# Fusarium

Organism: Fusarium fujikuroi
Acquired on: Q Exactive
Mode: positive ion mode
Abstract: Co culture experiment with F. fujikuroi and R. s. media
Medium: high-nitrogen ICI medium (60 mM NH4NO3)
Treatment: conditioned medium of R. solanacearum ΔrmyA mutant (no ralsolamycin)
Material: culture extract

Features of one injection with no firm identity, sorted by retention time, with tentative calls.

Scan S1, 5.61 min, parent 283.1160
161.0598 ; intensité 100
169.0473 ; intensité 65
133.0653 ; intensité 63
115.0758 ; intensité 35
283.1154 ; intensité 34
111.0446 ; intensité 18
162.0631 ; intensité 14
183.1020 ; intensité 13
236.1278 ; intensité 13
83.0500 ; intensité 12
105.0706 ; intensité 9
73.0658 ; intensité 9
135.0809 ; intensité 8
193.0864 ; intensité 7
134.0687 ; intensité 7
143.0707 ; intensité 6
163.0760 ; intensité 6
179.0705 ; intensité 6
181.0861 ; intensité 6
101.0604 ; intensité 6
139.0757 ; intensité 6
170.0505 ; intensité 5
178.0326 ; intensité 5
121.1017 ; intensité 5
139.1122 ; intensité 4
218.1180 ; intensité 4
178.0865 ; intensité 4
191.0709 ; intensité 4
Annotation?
By mass alone: 105.0706 C8H9+, 101.0604 C5H9O2+, 83.0500 C5H7O+, 73.0658 C4H9O+.

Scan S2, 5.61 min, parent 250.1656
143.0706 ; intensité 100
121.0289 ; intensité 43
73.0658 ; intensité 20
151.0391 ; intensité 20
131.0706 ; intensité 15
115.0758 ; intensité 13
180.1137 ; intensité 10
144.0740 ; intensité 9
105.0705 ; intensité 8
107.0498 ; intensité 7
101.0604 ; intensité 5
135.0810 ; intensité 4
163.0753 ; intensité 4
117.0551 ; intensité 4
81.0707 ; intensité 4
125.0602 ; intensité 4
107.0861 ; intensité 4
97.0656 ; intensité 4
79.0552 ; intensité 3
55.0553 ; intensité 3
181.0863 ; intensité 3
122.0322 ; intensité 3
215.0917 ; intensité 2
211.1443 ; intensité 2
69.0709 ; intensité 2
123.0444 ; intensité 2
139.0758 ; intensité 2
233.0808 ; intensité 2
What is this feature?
Tentative composition C11H24NO5+. Much of the strong signal is not assigned to this ion.

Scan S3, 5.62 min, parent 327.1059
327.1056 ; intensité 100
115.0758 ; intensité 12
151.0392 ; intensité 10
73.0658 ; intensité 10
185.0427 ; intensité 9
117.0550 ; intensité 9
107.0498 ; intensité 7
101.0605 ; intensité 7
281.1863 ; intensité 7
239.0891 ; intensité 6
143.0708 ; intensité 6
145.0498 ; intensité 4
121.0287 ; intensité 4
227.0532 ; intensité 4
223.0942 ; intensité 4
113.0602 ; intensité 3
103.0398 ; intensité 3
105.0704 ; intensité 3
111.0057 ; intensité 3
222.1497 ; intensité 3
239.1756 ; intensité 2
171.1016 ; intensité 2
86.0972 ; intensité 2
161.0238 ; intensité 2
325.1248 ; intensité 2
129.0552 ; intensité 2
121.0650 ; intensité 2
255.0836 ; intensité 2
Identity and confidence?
By mass alone: 117.0550 C5H9O3+, 107.0498 C7H7O+, 105.0704 C8H9+, 103.0398 C4H7O3+, 101.0605 C5H9O2+, 86.0972 C5H12N+, 73.0658 C4H9O+. Commonly read as 86.0972 (leucine or isoleucine immonium), though other structures fit.

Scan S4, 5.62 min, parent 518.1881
143.0706 ; intensité 100
107.0497 ; intensité 79 C7H7O+
151.0394 ; intensité 76 C8H7O3+
115.0758 ; intensité 71 C6H11O2+
179.0342 ; intensité 49 C9H7O4+
255.1013 ; intensité 45 C16H15O3+
73.0658 ; intensité 37 C4H9O+
101.0603 ; intensité 27 C5H9O2+
161.0231 ; intensité 27 C9H5O3+
380.1497 ; intensité 23 C19H24O8+•
189.0762 ; intensité 22 C8H13O5+
103.0396 ; intensité 21 C4H7O3+
171.1015 ; intensité 21 C9H15O3+
197.0814 ; intensité 20 C10H13O4+
145.0501 ; intensité 16 C6H9O4+
227.1074 ; intensité 16 C15H15O2+
123.0449 ; intensité 16 C7H7O2+
362.1380 ; intensité 15 C19H22O7+•
334.1439 ; intensité 15 C21H20NO3+
135.0446 ; intensité 14 C8H7O2+
196.0609 ; intensité 13 C9H10NO4+
121.0650 ; intensité 13 C8H9O+
287.1259 ; intensité 13
440.1691 ; intensité 12 C21H28O10+•
209.0964 ; intensité 12 C15H13O+
350.1385 ; intensité 11 C21H20NO4+
170.0449 ; intensité 11 C7H8NO4+
468.1643 ; intensité 10
What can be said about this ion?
Tentative composition C22H32NO13+.

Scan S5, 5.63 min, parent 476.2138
107.0498 ; intensité 100 C7H7O+
73.0658 ; intensité 21 C4H9O+
115.0757 ; intensité 21 C6H11O2+
331.1062 ; intensité 14
101.0604 ; intensité 14 C5H9O2+
143.0709 ; intensité 13
457.1703 ; intensité 13
385.1098 ; intensité 12
151.0395 ; intensité 10 C8H7O3+
100.1127 ; intensité 8
223.0959 ; intensité 8
117.0549 ; intensité 8 C5H9O3+
89.0606 ; intensité 7 C4H9O2+
123.0444 ; intensité 7 C7H7O2+
105.0706 ; intensité 7 C8H9+
161.0239 ; intensité 6 C9H5O3+
179.0342 ; intensité 6 C9H7O4+
108.0531 ; intensité 6
474.2049 ; intensité 6
145.0500 ; intensité 6 C6H9O4+
197.0814 ; intensité 5 C10H13O4+
289.0950 ; intensité 5
191.0589 ; intensité 5
279.0746 ; intensité 5
103.0397 ; intensité 5 C4H7O3+
55.0553 ; intensité 5 C4H7+
251.0921 ; intensité 5 C13H15O5+
173.0812 ; intensité 5 C8H13O4+
What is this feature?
Tentative composition C21H34NO11+.

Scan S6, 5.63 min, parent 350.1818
115.0758 ; intensité 100 C6H11O2+
143.0707 ; intensité 72
189.0762 ; intensité 38 C8H13O5+
73.0658 ; intensité 36 C4H9O+
101.0605 ; intensité 18 C5H9O2+
201.1125 ; intensité 17 C10H17O4+
129.0551 ; intensité 15 C6H9O3+
173.0812 ; intensité 11 C8H13O4+
181.0862 ; intensité 11 C10H13O3+
187.0967 ; intensité 10 C9H15O4+
315.1439 ; intensité 9 C15H23O7+
101.0240 ; intensité 9 C4H5O3+
121.0653 ; intensité 9 C8H9O+
103.0398 ; intensité 8 C4H7O3+
113.0601 ; intensité 7 C6H9O2+
117.0549 ; intensité 6 C5H9O3+
139.0753 ; intensité 6 C8H11O2+
89.0242 ; intensité 6 C3H5O3+
120.0812 ; intensité 6
107.0496 ; intensité 6 C7H7O+
155.0704 ; intensité 6 C8H11O3+
171.1020 ; intensité 5 C9H15O3+
105.0376 ; intensité 5
83.0500 ; intensité 5 C5H7O+
105.0705 ; intensité 5 C8H9+
144.0744 ; intensité 5
145.0499 ; intensité 5 C6H9O4+
183.0655 ; intensité 4 C9H11O4+
What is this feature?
Tentative composition C15H28NO8+.

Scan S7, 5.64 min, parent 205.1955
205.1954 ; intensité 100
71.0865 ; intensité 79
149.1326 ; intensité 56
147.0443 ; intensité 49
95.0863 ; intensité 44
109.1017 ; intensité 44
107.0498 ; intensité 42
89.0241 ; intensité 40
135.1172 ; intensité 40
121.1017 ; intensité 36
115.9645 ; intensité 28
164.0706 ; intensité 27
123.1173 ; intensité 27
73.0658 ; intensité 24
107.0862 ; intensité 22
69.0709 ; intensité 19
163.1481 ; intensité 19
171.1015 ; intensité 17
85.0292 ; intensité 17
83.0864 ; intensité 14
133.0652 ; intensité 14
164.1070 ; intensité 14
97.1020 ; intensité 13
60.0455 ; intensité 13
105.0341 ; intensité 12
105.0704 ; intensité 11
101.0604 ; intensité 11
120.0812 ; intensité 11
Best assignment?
Losses from the precursor: C3H6 to 163.1481, C4H8 to 149.1326. By mass alone: 163.1481 C12H19+, 149.1326 C11H17+, 135.1172 C10H15+, 123.1173 C9H15+, 121.1017 C9H13+, 109.1017 C8H13+, 107.0862 C8H11+, 105.0704 C8H9+, 97.1020 C7H13+, 95.0863 C7H11+, 83.0864 C6H11+, 71.0865 C5H11+, 69.0709 C5H9+.

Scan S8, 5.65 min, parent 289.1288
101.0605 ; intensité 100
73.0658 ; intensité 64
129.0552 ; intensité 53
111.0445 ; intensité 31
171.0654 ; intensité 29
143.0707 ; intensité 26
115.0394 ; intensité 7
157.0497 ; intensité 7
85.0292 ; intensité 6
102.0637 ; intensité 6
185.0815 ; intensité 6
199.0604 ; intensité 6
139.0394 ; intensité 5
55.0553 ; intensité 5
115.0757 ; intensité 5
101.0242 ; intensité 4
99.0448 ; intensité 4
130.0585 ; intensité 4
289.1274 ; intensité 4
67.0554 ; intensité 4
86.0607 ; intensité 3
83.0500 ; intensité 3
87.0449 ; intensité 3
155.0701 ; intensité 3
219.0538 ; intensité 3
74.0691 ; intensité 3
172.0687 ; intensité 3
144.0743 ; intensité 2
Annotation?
Formula candidates: C13H21O7+ (91% of fragment height); C14H17N4O3+ (87% of fragment height). The first would be C13H20O7 as [M+H]+. If C13H21O7+: fragments: 199.0604 C9H11O5+, 185.0815 C9H13O4+, 171.0654 C8H11O4+, 157.0497 C7H9O4+, 139.0394 C7H7O3+, 129.0552 C6H9O3+, 115.0757 C6H11O2+, 115.0394 C5H7O3+, 111.0445 C6H7O2+, 101.0605 C5H9O2+, 101.0242 C4H5O3+, 99.0448 C5H7O2+, 85.0292 C4H5O2+, 73.0658 C4H9O+, 55.0553 C4H7+.

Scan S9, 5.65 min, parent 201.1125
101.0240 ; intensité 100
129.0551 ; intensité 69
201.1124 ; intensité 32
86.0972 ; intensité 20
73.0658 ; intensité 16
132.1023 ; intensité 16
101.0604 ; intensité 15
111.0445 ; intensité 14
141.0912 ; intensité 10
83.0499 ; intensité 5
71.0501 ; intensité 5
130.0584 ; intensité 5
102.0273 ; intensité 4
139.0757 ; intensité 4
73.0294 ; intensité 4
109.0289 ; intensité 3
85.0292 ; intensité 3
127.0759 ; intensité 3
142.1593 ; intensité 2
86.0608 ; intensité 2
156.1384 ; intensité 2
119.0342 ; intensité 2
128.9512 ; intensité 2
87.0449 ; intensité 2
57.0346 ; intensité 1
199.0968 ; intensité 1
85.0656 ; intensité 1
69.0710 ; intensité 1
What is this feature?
Losses from the precursor: C2H4O2 to 141.0912. By mass alone: 101.0604 C5H9O2+, 101.0240 C4H5O3+, 83.0499 C5H7O+, 73.0658 C4H9O+.

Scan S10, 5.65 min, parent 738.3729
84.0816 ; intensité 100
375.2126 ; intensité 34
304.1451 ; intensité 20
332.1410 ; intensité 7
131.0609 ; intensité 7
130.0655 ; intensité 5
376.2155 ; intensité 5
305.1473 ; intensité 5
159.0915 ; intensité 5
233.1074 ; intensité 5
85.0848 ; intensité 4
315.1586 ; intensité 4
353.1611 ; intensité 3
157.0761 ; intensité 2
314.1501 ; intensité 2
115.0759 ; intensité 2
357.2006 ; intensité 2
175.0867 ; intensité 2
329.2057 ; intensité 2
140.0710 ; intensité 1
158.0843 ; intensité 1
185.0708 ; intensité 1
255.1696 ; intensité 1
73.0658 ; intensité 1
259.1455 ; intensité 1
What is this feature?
By mass alone: 131.0609 C8H7N2+, 130.0655 C9H8N+, 84.0816 C5H10N+. Commonly read as 84.0816 (lysine or pipecolate immonium), though other structures fit.

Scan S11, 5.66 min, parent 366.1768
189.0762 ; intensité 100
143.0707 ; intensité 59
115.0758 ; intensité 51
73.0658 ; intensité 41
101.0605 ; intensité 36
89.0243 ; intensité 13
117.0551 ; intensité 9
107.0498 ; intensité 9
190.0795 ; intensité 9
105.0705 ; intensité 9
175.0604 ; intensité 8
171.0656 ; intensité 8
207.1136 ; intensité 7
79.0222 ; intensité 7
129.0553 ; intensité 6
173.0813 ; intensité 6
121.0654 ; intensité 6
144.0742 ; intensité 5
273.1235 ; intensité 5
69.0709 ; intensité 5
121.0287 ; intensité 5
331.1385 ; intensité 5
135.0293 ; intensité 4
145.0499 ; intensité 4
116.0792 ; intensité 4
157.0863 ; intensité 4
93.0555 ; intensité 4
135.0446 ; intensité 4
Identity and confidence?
By mass alone: 117.0551 C5H9O3+, 107.0498 C7H7O+, 105.0705 C8H9+, 101.0605 C5H9O2+, 89.0243 C3H5O3+, 73.0658 C4H9O+.

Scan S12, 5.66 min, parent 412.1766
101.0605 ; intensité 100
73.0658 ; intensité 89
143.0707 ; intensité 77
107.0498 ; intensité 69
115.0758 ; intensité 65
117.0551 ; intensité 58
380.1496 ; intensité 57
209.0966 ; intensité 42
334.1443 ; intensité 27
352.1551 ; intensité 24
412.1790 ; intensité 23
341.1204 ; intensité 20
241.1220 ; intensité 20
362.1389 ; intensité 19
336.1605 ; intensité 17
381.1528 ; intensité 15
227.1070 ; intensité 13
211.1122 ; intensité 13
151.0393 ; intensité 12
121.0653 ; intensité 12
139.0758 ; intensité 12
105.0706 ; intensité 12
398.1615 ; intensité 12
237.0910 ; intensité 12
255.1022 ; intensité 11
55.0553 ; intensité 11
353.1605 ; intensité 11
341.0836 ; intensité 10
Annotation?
Losses from the precursor: C8H13NO5 to 209.0966. By mass alone: 117.0551 C5H9O3+, 105.0706 C8H9+, 101.0605 C5H9O2+, 73.0658 C4H9O+, 55.0553 C4H7+. Formula candidates: C23H26NO6+ (97% of fragment height).

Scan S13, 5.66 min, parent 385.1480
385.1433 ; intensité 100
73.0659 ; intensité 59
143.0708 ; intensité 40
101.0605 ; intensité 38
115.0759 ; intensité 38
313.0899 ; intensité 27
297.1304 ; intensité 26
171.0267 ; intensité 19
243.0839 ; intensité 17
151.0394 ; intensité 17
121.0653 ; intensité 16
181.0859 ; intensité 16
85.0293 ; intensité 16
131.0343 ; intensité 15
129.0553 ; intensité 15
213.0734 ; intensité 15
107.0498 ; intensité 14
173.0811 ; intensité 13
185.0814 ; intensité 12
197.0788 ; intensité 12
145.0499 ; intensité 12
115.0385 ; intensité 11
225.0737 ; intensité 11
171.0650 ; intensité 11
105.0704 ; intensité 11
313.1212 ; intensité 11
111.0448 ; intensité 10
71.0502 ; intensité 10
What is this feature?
By mass alone: 111.0448 C6H7O2+, 107.0498 C7H7O+, 105.0704 C8H9+, 101.0605 C5H9O2+, 85.0293 C4H5O2+, 73.0659 C4H9O+, 71.0502 C4H7O+.

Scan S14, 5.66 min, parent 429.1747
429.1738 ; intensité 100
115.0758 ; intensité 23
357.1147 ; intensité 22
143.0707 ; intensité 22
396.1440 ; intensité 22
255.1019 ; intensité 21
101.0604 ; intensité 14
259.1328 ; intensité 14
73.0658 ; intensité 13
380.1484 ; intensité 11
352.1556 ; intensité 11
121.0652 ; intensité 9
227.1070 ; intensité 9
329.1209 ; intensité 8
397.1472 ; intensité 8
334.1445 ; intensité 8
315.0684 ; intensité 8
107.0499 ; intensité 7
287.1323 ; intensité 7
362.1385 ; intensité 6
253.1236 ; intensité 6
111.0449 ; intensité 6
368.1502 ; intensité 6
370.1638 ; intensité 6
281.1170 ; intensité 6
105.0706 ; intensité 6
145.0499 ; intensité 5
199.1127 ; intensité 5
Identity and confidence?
Losses from the precursor: C12H20O10 to 105.0706. By mass alone: 111.0449 C6H7O2+, 107.0499 C7H7O+, 105.0706 C8H9+, 101.0604 C5H9O2+, 73.0658 C4H9O+.

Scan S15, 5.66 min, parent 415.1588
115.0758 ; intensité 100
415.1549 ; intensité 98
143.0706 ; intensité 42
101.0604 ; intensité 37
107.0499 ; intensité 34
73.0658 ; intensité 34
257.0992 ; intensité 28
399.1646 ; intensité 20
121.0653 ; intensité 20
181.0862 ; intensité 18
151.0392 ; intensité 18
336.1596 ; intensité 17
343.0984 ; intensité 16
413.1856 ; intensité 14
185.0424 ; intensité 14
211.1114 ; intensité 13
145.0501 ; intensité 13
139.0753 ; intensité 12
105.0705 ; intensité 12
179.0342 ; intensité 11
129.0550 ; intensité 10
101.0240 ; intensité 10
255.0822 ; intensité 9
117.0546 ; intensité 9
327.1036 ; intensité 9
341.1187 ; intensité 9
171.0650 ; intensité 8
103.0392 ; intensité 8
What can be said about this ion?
By mass alone: 117.0546 C5H9O3+, 107.0499 C7H7O+, 105.0705 C8H9+, 103.0392 C4H7O3+, 101.0604 C5H9O2+, 101.0240 C4H5O3+, 73.0658 C4H9O+.
